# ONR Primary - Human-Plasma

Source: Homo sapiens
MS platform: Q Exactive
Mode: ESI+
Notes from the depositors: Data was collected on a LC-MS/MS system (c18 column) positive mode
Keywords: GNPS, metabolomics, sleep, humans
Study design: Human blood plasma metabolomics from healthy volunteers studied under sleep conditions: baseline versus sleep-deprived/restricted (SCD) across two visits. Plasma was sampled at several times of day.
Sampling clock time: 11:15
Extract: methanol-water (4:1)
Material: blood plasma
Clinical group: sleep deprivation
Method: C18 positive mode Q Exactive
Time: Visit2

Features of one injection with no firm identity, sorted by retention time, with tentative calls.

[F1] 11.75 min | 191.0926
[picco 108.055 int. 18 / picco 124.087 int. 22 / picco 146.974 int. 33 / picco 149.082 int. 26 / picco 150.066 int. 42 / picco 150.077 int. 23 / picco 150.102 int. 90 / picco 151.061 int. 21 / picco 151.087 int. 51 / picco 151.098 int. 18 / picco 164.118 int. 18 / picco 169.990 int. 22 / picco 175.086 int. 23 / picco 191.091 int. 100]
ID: Ion formula C9H11N4O+; adduct and structure open. This scan alone may not settle the call.

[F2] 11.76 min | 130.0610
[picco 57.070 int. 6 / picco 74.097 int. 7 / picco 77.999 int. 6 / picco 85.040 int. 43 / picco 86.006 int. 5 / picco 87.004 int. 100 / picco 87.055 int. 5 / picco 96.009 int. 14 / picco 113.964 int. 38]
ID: Ion formula probably C4H8N3O2+. This scan alone may not settle the call. Much of the strong signal is not assigned to this ion.

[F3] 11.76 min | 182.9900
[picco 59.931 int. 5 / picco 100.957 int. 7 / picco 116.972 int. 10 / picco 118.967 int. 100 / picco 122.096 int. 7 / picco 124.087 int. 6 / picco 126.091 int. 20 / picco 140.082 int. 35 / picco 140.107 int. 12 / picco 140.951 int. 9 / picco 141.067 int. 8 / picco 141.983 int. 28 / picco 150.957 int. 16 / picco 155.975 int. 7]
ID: Likely inorganic or metal-containing ion.

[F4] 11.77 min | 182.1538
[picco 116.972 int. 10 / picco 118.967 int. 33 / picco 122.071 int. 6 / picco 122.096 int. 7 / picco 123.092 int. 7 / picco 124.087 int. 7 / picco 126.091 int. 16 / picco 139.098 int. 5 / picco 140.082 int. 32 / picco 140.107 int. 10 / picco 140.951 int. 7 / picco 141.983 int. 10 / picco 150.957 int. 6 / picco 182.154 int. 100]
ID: Ion formula probably C11H20NO+. Another ion of the same compound would help confirm this.

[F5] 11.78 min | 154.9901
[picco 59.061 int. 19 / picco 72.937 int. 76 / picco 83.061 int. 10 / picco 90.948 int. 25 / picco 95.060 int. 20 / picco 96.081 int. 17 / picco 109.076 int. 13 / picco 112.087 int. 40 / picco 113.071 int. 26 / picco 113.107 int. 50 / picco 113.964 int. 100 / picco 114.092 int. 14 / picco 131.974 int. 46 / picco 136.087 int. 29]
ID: Likely iron adduct ion: FeC4H7N2O+.

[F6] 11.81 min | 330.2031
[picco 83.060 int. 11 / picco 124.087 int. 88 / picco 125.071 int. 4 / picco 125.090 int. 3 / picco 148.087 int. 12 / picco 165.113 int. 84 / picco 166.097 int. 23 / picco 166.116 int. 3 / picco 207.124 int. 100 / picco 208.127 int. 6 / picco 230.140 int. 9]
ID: Low-mass fragments fit 166.097 C8H12N3O+, 165.113 C8H13N4+, 124.087 C6H10N3+, 83.060 C4H7N2+.

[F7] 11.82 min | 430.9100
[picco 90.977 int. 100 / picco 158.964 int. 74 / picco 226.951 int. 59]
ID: Likely inorganic or metal-containing ion.

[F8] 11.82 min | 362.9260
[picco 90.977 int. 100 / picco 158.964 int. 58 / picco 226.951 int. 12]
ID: Likely salt cluster ion: C5H5O10Na6+.
